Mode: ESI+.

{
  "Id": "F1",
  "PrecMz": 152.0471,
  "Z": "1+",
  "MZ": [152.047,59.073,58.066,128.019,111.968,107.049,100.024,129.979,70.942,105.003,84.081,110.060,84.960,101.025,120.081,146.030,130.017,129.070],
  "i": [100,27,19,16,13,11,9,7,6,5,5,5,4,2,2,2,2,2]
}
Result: Low-mass fragments fit 107.049 C7H7O+, 84.081 C5H10N+, 58.066 C3H8N+. Often a marker: 84.081 (lysine or pipecolate immonium); isomers are possible. Eluted at 87 s.

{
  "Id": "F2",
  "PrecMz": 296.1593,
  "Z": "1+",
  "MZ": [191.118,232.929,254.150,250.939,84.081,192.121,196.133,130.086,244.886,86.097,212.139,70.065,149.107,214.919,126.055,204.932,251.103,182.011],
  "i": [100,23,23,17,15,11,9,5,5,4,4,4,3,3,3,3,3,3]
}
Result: Losses from the precursor: C2H2O to 254.150. Low-mass fragments fit 84.081 C5H10N+. Eluted at 88 s.

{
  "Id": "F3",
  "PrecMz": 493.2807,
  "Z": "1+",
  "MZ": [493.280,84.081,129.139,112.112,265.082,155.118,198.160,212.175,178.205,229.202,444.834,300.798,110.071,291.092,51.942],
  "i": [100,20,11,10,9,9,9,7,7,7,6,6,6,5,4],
  "annotation": ["C28H37N4O4+ (precursor)","C5H10N+","C7H17N2+","C7H14N+","","C8H15N2O+","C10H20N3O+","C11H22N3O+","","C11H25N4O+","","","C5H8N3+","",""]
}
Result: Ion formula probably C28H37N4O4+. This scan alone may not settle the call. Estimated probability 0.70. Eluted at 89 s.
Structure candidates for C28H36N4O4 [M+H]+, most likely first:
O=C1C2c3cc(ccc3OC2c2ccc(O)cc2)C2CC(O)=NCCCN1CCCCNCCCN2 26%
O=C1CC2NCCCNCCCCN(CCCN1)C(=O)C1c3c(cccc32)OC1c1ccc(O)cc1 8%
O=C1CC2NCCCNCCCCN(CCCN1)C(=O)C=Cc1ccc(O)c(c1)Oc1ccc2cc1 4%
something else 62%

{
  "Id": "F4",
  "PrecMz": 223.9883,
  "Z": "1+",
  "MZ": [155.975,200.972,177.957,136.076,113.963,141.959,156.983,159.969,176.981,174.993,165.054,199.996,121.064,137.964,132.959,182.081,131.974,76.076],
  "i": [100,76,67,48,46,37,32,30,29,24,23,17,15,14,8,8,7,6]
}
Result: Reads as inorganic or metal-containing ion. Estimated probability 0.80. Eluted at 90 s.

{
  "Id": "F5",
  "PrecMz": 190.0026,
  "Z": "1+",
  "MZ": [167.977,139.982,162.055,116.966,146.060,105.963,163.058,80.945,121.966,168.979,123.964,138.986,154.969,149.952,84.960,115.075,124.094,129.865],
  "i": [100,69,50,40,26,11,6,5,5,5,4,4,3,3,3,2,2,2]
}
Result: Reads as inorganic or metal-containing ion. Estimated probability 0.80. Eluted at 90 s.

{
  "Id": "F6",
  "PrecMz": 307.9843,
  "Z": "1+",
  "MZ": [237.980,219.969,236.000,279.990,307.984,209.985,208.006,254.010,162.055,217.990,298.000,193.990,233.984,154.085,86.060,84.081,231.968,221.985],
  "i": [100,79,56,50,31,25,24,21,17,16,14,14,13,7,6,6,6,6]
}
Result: Probably not a sample metabolite as such: iron adduct ion, FeC11H10NO6+. Estimated probability 0.86. Eluted at 93 s.

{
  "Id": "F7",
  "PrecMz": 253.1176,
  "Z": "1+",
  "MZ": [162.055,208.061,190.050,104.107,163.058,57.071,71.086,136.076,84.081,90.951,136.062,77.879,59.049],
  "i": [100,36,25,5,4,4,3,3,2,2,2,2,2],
  "annotation": ["C9H8NO2+ (loss of C3H9NO2)","C10H10NO4+ (loss of C2H7N)","C10H8NO3+ (loss of C2H9NO)","","","","","","","","","",""]
}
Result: Ion C12H17N2O4+, likely [M+NH4]+ of C12H13NO4; structure open. Estimated probability 0.85. Eluted at 93 s.

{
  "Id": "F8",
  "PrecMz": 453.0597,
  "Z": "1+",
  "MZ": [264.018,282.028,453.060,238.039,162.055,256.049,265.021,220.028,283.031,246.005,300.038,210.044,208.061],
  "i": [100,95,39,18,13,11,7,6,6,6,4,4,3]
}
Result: Ranked ion formulas (unconfirmed): C18H17N2O10S+ (score 0.44, explains 96%). Eluted at 95 s.

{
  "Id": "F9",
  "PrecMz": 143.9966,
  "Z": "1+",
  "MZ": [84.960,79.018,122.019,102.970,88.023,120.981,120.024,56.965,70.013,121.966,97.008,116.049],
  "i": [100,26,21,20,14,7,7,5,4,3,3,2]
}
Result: Reads as inorganic or metal-containing ion. This scan alone may not settle the call. Estimated probability 0.78. Eluted at 97 s.

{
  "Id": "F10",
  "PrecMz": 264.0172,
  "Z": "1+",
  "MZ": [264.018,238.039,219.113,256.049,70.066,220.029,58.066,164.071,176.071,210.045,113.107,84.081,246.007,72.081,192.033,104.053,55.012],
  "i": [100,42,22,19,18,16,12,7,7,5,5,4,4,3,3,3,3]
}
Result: Losses from the precursor: CO2 to 220.029. Low-mass fragments fit 70.066 C4H8N+, 58.066 C3H8N+. Often a marker: 70.066 (proline immonium); isomers are possible. Eluted at 97 s.

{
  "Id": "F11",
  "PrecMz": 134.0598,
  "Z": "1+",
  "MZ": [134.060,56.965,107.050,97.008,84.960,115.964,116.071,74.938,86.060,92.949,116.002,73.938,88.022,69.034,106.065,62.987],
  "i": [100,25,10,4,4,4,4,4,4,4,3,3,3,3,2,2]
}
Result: Ion formula probably C8H8NO+. Eluted at 97 s.

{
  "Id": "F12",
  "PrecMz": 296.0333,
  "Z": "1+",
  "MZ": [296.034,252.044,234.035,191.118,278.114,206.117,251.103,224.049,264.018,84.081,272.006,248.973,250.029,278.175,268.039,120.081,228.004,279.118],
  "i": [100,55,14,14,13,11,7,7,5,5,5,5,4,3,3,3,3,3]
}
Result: Losses from the precursor: CO2 to 252.044. Ranked ion formulas (unconfirmed): C11H10N3O5S+ (score 0.56, explains 48%). Top candidate: [M+H]+ of C11H9N3O5S. If C11H10N3O5S+: peaks explained: 268.039 C10H10N3O4S+, 252.044 C10H10N3O3S+, 250.029 C10H8N3O3S+, 224.049 C9H10N3O2S+, 120.081 C8H10N+. Eluted at 98 s.

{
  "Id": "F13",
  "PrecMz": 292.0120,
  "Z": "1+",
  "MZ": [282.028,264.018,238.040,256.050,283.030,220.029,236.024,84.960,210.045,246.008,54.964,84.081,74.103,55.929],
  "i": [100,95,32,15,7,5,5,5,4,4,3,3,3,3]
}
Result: Reads as metal adduct ion. Estimated probability 0.54. Eluted at 99 s.

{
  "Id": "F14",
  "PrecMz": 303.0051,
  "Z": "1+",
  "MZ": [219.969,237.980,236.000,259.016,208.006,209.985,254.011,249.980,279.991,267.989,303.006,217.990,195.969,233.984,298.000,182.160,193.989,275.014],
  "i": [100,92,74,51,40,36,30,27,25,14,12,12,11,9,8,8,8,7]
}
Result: Probably not a sample metabolite as such: iron adduct ion, FeC12H11N2O4+. Estimated probability 0.75. Eluted at 100 s.

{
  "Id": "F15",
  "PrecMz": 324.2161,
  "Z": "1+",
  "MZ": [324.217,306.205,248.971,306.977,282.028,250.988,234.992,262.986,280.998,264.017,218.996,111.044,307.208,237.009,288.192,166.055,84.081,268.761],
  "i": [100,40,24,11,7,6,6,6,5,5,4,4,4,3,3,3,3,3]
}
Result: Ion formula probably C18H30NO4+. This scan alone may not settle the call. Eluted at 100 s.

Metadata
Organism: Mus musculus
Mass spectrometer: Q Exactive
Preparation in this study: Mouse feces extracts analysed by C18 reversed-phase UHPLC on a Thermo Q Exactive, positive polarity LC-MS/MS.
Sample metadata: genotype: wild type; material: feces; medium: normal chow diet
Title: SEED - Fpr1
Keywords: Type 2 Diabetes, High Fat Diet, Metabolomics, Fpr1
